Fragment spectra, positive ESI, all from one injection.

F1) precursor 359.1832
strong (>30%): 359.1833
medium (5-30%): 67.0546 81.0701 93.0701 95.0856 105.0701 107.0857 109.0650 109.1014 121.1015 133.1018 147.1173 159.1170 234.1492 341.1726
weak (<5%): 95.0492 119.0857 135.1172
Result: Best ion formula, uncertain: C19H28NaO5+. Estimated probability 0.63. RT 261 s.
Peaks: m/z 67.0546 C5H7+; m/z 81.0701 C6H9+; m/z 93.0701 C7H9+; m/z 95.0492 C6H7O+; m/z 95.0856 C7H11+; m/z 105.0701 C8H9+; m/z 107.0857 C8H11+; m/z 109.0650 C7H9O+; m/z 109.1014 C8H13+; m/z 119.0857 C9H11+; m/z 121.1015 C9H13+; m/z 133.1018 C10H13+; m/z 135.1172 C10H15+; m/z 147.1173 C11H15+; m/z 159.1170 C12H15+; m/z 341.1726 C19H26NaO4+ (loss of H2O); m/z 359.1833 C19H28NaO5+ precursor

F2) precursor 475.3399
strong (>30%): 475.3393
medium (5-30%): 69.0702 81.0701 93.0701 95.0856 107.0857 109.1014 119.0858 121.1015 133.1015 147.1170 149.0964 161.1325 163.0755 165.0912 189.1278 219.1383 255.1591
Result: Likely formula C27H48O5 ([M+Na]+, ion C27H48NaO5+). This ion alone may not settle the call. Estimated probability 0.88. RT 261 s.
Peaks: m/z 69.0702 C5H9+; m/z 81.0701 C6H9+; m/z 93.0701 C7H9+; m/z 95.0856 C7H11+; m/z 107.0857 C8H11+; m/z 109.1014 C8H13+; m/z 119.0858 C9H11+; m/z 121.1015 C9H13+; m/z 133.1015 C10H13+; m/z 147.1170 C11H15+; m/z 149.0964 C10H13O+; m/z 161.1325 C12H17+; m/z 163.0755 C10H11O2+; m/z 165.0912 C10H13O2+; m/z 189.1278 C13H17O+; m/z 219.1383 C14H19O2+; m/z 255.1591 C14H23O4+; m/z 475.3393 C27H48NaO5+ precursor

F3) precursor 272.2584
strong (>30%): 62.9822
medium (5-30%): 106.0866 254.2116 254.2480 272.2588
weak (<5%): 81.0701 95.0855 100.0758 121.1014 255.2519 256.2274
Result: The ion is C16H34NO2+. Some main peaks are unassigned, so the spectrum may be mixed. RT 262 s.

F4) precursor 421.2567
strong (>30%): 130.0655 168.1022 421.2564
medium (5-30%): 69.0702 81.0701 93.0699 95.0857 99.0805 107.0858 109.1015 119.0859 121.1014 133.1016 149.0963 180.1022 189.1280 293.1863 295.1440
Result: The ion is C22H38NaO6+. This ion alone may not settle the call. RT 262 s.

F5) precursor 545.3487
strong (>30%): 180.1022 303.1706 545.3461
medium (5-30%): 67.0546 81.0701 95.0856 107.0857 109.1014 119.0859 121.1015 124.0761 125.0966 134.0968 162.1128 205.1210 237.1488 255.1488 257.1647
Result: Best ion formula, uncertain: C33H45N4O3+. Estimated probability 0.57. RT 263 s.
Peaks: m/z 67.0546 C5H7+; m/z 81.0701 C6H9+; m/z 95.0856 C7H11+; m/z 107.0857 C8H11+; m/z 109.1014 C8H13+; m/z 119.0859 C9H11+; m/z 121.1015 C9H13+; m/z 124.0761 C7H10NO+; m/z 125.0966 C8H13O+; m/z 134.0968 C9H12N+; m/z 162.1128 C7H16NO3+; m/z 180.1022 C10H14NO2+; m/z 237.1488 C14H21O3+; m/z 255.1488 C16H19N2O+; m/z 257.1647 C16H21N2O+; m/z 303.1706 C17H23N2O3+; m/z 545.3461 C33H45N4O3+ precursor

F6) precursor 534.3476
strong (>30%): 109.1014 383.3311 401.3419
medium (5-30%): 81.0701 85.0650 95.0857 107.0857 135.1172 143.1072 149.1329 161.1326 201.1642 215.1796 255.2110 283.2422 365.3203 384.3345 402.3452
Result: Likely formula C27H48O7S ([M+NH4]+, ion C27H52NO7S+). Likely class: Steroids and steroid derivatives. Estimated probability 0.85. RT 264 s.
Peaks: m/z 81.0701 C6H9+; m/z 85.0650 C5H9O+; m/z 95.0857 C7H11+; m/z 107.0857 C8H11+; m/z 109.1014 C8H13+; m/z 135.1172 C10H15+; m/z 143.1072 C8H15O2+; m/z 149.1329 C11H17+; m/z 161.1326 C12H17+; m/z 201.1642 C15H21+; m/z 215.1796 C16H23+; m/z 255.2110 C19H27+; m/z 283.2422 C21H31+

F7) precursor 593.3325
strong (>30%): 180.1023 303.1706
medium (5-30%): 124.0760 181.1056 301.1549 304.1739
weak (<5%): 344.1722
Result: Tentatively Urobilinogen, CCC1=C(C)C(Cc2[nH]c(Cc3[nH]c(CC4NC(=O)C(C)=C4CC)c(C)c3CCC(=O)O)c(CCC(=O)O)c2C)NC1=O (C33H44N4O6, [M+H]+). Likely class: Tetrapyrroles and derivatives. Estimated probability 0.64. RT 264 s.
Peaks: m/z 124.0760 C7H10NO+; m/z 180.1023 C10H14NO2+; m/z 301.1549 C17H21N2O3+; m/z 303.1706 C17H23N2O3+
Possible structures for C33H44N4O6 [M+H]+ (probability): Urobilinogen, CCC1=C(C)C(Cc2[nH]c(Cc3[nH]c(CC4NC(=O)C(C)=C4CC)c(C)c3CCC(=O)O)c(CCC(=O)O)c2C)NC1=O (0.64); CCC1=C(C)C(Cc2[nH]c(Cc3[nH]c(CC4NC(=O)C(CC)=C4C)c(C)c3CCC(=O)O)c(CCC(=O)O)c2C)NC1=O (0.06); other (0.30)

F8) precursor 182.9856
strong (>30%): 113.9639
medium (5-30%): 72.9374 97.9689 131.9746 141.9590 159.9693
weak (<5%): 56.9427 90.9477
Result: Likely inorganic or metal-containing ion. Estimated probability 0.80. RT 267 s.

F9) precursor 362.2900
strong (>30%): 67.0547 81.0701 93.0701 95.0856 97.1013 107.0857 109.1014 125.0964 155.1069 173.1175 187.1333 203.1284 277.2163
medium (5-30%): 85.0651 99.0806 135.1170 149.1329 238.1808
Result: Likely formula C19H36O5 ([M+NH4]+, ion C19H40NO5+). Likely class: Fatty Acyls. Estimated probability 0.96. RT 268 s.
Peaks: m/z 67.0547 C5H7+; m/z 81.0701 C6H9+; m/z 85.0651 C5H9O+; m/z 93.0701 C7H9+; m/z 95.0856 C7H11+; m/z 97.1013 C7H13+; m/z 99.0806 C6H11O+; m/z 107.0857 C8H11+; m/z 109.1014 C8H13+; m/z 125.0964 C8H13O+; m/z 135.1170 C10H15+; m/z 149.1329 C11H17+; m/z 155.1069 C9H15O2+; m/z 173.1175 C9H17O3+ (loss of C10H23NO2); m/z 187.1333 C10H19O3+ (loss of C9H21NO2); m/z 203.1284 C10H19O4+ (loss of C9H21NO); m/z 277.2163 C18H29O2+ (loss of CH11NO3)

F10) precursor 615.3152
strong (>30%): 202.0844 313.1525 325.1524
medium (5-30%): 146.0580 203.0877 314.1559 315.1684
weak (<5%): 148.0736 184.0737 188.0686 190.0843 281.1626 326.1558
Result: [M+Na]+ of C33H44N4O6, probably Urobilinogen, CCC1=C(C)C(Cc2[nH]c(Cc3[nH]c(CC4NC(=O)C(C)=C4CC)c(C)c3CCC(=O)O)c(CCC(=O)O)c2C)NC1=O. Likely class: Tetrapyrroles and derivatives. Estimated probability 0.73. RT 270 s.
Peaks: m/z 146.0580 C7H9NNaO+; m/z 190.0843 C9H13NNaO2+; m/z 202.0844 C10H13NNaO2+; m/z 281.1626 C16H22N2NaO+; m/z 315.1684 C16H24N2NaO3+
Possible structures for C33H44N4O6 [M+Na]+ (probability): Urobilinogen, CCC1=C(C)C(Cc2[nH]c(Cc3[nH]c(CC4NC(=O)C(C)=C4CC)c(C)c3CCC(=O)O)c(CCC(=O)O)c2C)NC1=O (0.73); CCC1=C(C)C(Cc2[nH]c(Cc3[nH]c(CC4NC(=O)C(CC)=C4C)c(C)c3CCC(=O)O)c(CCC(=O)O)c2C)NC1=O (0.08); other (0.19)

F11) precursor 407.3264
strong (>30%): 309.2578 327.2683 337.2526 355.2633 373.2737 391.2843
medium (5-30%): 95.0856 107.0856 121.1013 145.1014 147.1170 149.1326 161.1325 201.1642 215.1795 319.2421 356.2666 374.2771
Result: Best ion formula, uncertain: C24H43N2O3+. This scan alone may not settle the call. Some main peaks are unassigned, so the spectrum may be mixed. RT 271 s.

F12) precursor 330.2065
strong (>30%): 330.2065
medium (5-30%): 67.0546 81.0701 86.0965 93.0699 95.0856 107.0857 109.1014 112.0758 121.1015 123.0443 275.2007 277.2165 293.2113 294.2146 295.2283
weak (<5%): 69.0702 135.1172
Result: Best ion formula, uncertain: C20H28NO3+. Estimated probability 0.72. RT 271 s.
Peaks: m/z 67.0546 C5H7+; m/z 69.0702 C5H9+; m/z 81.0701 C6H9+; m/z 86.0965 C5H12N+; m/z 93.0699 C7H9+; m/z 95.0856 C7H11+; m/z 107.0857 C8H11+; m/z 109.1014 C8H13+; m/z 112.0758 C6H10NO+; m/z 121.1015 C9H13+; m/z 123.0443 C7H7O2+; m/z 135.1172 C10H15+ (loss of C10H13NO3); m/z 275.2007 C18H27O2+ (loss of C2HNO); m/z 330.2065 C20H28NO3+ precursor

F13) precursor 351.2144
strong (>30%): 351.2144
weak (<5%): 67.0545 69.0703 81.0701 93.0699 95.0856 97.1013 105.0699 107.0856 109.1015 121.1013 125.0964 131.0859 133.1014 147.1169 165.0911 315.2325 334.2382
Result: Likely formula C18H32O5 ([M+Na]+, ion C18H32NaO5+). This ion alone may not settle the call. Estimated probability 0.80. RT 272 s.
Peaks: m/z 67.0545 C5H7+; m/z 69.0703 C5H9+; m/z 81.0701 C6H9+; m/z 93.0699 C7H9+; m/z 95.0856 C7H11+; m/z 97.1013 C7H13+; m/z 105.0699 C8H9+; m/z 107.0856 C8H11+; m/z 109.1015 C8H13+; m/z 121.1013 C9H13+; m/z 125.0964 C8H13O+; m/z 131.0859 C10H11+; m/z 133.1014 C10H13+; m/z 147.1169 C11H15+; m/z 165.0911 C10H13O2+ (loss of C8H19NaO3); m/z 351.2144 C18H32NaO5+ precursor

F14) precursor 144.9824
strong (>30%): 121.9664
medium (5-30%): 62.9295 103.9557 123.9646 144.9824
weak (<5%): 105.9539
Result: Likely inorganic or metal-containing ion. Estimated probability 0.80. RT 272 s.

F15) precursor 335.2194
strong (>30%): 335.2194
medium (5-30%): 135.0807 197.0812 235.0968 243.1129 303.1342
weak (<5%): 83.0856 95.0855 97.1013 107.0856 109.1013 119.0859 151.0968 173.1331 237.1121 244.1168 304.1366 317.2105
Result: Best ion formula, uncertain: C18H32NaO4+. This scan alone may not settle the call. RT 274 s.

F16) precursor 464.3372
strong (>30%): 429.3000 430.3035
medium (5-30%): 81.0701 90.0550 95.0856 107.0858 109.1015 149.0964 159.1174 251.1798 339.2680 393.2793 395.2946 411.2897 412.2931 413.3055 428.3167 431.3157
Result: [M+H]+ of C27H45NO5; a weak lead is Ala-DCA, CC(NC(=O)CCC(C)C1CCC2C3CCC4CC(O)CCC4(C)C3CC(O)C12C)C(=O)O or something close to it. Likely class: Steroids and steroid derivatives. Estimated probability 0.67. RT 274 s.
Peaks: m/z 81.0701 C6H9+; m/z 90.0550 C3H8NO2+; m/z 95.0856 C7H11+; m/z 107.0858 C8H11+; m/z 109.1015 C8H13+; m/z 149.0964 C10H13O+; m/z 159.1174 C12H15+; m/z 251.1798 C19H23+; m/z 339.2680 C24H35O+ (loss of C3H11NO4); m/z 393.2793 C27H37O2+ (loss of H9NO3); m/z 411.2897 C27H39O3+ (loss of 2 H2O + NH3); m/z 428.3167 C27H42NO3+ (loss of 2 H2O); m/z 429.3000 C27H41O4+ (loss of H2O + NH3)

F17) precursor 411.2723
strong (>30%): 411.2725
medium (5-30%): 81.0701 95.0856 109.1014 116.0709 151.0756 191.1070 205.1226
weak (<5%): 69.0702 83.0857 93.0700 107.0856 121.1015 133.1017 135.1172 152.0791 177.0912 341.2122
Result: Fragments with one fitting formula: 135.1172 C10H15+, 133.1017 C10H13+, 121.1015 C9H13+, 116.0709 C5H10NO2+, 109.1014 C8H13+, 107.0856 C8H11+, 95.0856 C7H11+, 93.0700 C7H9+, 83.0857 C6H11+, 81.0701 C6H9+, 69.0702 C5H9+. RT 274 s.

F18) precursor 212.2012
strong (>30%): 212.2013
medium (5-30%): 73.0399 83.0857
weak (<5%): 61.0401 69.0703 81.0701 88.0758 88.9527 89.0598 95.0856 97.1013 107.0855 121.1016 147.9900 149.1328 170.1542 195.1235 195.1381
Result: Likely formula C13H25NO ([M+H]+, ion C13H26NO+). Estimated probability 0.82. RT 275 s.
Peaks: m/z 69.0703 C5H9+ (loss of C8H17NO); m/z 81.0701 C6H9+ (loss of C7H17NO); m/z 83.0857 C6H11+ (loss of C7H15NO); m/z 88.0758 C4H10NO+ (loss of C9H16); m/z 95.0856 C7H11+ (loss of C6H15NO); m/z 97.1013 C7H13+ (loss of C6H13NO); m/z 107.0855 C8H11+ (loss of C5H15NO); m/z 149.1328 C11H17+ (loss of C2H9NO); m/z 170.1542 C10H20NO+ (loss of C3H6); m/z 212.2013 C13H26NO+ precursor
Possible structures for C13H25NO [M+H]+ (probability): N-Ethyl-4-menthane-3-carboxamide, CCNC(=O)C1CC(C)CCC1C(C)C (0.28); other (0.72)

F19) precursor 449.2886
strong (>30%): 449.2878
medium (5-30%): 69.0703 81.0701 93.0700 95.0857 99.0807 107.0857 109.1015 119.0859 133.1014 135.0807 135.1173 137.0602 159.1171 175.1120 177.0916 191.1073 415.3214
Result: Ranked ion formulas (unconfirmed): C26H41O6+, score 0.66. Assuming C26H41O6+: assigned ions: 191.1073 C12H15O2+, 177.0916 C11H13O2+, 175.1120 C12H15O+, 159.1171 C12H15+, 137.0602 C8H9O2+, 135.1173 C10H15+, 135.0807 C9H11O+, 133.1014 C10H13+, 119.0859 C9H11+, 109.1015 C8H13+, 107.0857 C8H11+, 99.0807 C6H11O+, 95.0857 C7H11+, 93.0700 C7H9+, 81.0701 C6H9+, 69.0703 C5H9+. RT 276 s.

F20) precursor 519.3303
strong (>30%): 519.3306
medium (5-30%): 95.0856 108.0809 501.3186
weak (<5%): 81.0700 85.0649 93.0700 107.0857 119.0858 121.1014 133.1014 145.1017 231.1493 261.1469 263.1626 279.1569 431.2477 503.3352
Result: Fragments with one fitting formula: 145.1017 C11H13+, 133.1014 C10H13+, 121.1014 C9H13+, 119.0858 C9H11+, 108.0809 C7H10N+, 107.0857 C8H11+, 95.0856 C7H11+, 93.0700 C7H9+, 85.0649 C5H9O+, 81.0700 C6H9+. RT 278 s.

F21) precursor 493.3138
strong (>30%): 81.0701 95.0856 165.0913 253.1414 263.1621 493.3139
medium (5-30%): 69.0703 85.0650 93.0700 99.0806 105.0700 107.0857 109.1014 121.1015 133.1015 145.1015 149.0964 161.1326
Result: Fragments with one fitting formula: 161.1326 C12H17+, 149.0964 C10H13O+, 145.1015 C11H13+, 133.1015 C10H13+, 121.1015 C9H13+, 109.1014 C8H13+, 107.0857 C8H11+, 105.0700 C8H9+, 99.0806 C6H11O+, 95.0856 C7H11+, 93.0700 C7H9+, 85.0650 C5H9O+, 81.0701 C6H9+, 69.0703 C5H9+. Ranked ion formulas (unconfirmed): C26H46NaO7+, score 0.25. RT 278 s.

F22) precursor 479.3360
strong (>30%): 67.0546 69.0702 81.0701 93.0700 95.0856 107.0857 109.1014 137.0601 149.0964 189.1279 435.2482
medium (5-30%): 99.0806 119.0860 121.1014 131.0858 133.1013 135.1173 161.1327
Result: Best ion formula, uncertain: C28H47O6+. This scan alone may not settle the call. Estimated probability 0.74. RT 280 s.
Peaks: m/z 67.0546 C5H7+; m/z 69.0702 C5H9+; m/z 81.0701 C6H9+; m/z 93.0700 C7H9+; m/z 95.0856 C7H11+; m/z 99.0806 C6H11O+; m/z 107.0857 C8H11+; m/z 109.1014 C8H13+; m/z 119.0860 C9H11+; m/z 121.1014 C9H13+; m/z 131.0858 C10H11+; m/z 133.1013 C10H13+; m/z 135.1173 C10H15+; m/z 137.0601 C8H9O2+; m/z 149.0964 C10H13O+; m/z 161.1327 C12H17+; m/z 189.1279 C13H17O+

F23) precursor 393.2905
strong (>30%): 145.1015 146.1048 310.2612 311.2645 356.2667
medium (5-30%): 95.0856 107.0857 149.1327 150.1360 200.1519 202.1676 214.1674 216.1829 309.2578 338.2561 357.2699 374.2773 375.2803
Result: Fragments with one fitting formula: 149.1327 C11H17+, 145.1015 C11H13+, 107.0857 C8H11+, 95.0856 C7H11+. RT 281 s.

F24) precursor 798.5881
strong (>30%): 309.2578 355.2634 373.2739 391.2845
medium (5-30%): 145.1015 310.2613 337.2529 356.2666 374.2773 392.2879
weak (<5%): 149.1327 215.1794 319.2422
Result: Likely 12-Ketolithocholic acid, CC(CCC(=O)O)C1CCC2C3CCC4CC(O)CCC4(C)C3CC(=O)C12C or a close isomer (C24H38O4, [2M+NH4]+). Likely class: Steroids and steroid derivatives. This ion alone may not settle the call. Estimated probability 0.72. RT 282 s.
Peaks: m/z 145.1015 C11H13+; m/z 309.2578 C23H33+; m/z 319.2422 C24H31+; m/z 337.2529 C24H33O+; m/z 355.2634 C24H35O2+; m/z 373.2739 C24H37O3+; m/z 391.2845 C24H39O4+

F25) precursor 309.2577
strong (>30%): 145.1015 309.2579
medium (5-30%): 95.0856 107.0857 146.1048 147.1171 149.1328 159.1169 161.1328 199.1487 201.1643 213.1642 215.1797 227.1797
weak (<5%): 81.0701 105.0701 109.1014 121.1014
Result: Best ion formula, uncertain: C23H33+. This scan alone may not settle the call. Estimated probability 0.76. RT 282 s.
Peaks: m/z 81.0701 C6H9+; m/z 95.0856 C7H11+; m/z 105.0701 C8H9+; m/z 107.0857 C8H11+; m/z 109.1014 C8H13+; m/z 121.1014 C9H13+ (loss of C14H20); m/z 145.1015 C11H13+ (loss of C12H20); m/z 147.1171 C11H15+ (loss of C12H18); m/z 149.1328 C11H17+ (loss of C12H16); m/z 159.1169 C12H15+ (loss of C11H18); m/z 161.1328 C12H17+ (loss of C11H16); m/z 199.1487 C15H19+ (loss of C8H14); m/z 201.1643 C15H21+ (loss of C8H12); m/z 213.1642 C16H21+ (loss of C7H12); m/z 215.1797 C16H23+ (loss of C7H10); m/z 227.1797 C17H23+ (loss of C6H10); m/z 309.2579 C23H33+ precursor

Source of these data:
Organism or sample type: Homo sapiens
Acquired on: Q Exactive
Study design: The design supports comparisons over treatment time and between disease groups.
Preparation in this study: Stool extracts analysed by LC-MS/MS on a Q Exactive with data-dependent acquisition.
Time: week 2
Clinical group: ulcerative colitis
Material: feces
Project: Untargeted Metabolomics Samples UCSD
MassIVE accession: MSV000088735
